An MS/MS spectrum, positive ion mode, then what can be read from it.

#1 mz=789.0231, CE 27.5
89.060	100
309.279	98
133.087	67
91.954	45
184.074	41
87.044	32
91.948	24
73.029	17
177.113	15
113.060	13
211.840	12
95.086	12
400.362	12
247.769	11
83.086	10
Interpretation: Low-mass fragments fit 95.086 C7H11+, 89.060 C4H9O2+, 87.044 C4H7O2+, 83.086 C6H11+, 73.029 C3H5O2+. Formula: undetermined. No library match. The spectrum may be mixed. Eluted at 385 s.

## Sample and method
Sample origin: Mus musculus
Acquired on: Thermo Q Exactive Orbitrap
Medium: control diet
Treatment: vehicle
Material: blood plasma
Run details: chromatography: Reversed phase; Thermo Acclaim C30 (150 x 2.1mm,3um); sample source: Plasma
Study: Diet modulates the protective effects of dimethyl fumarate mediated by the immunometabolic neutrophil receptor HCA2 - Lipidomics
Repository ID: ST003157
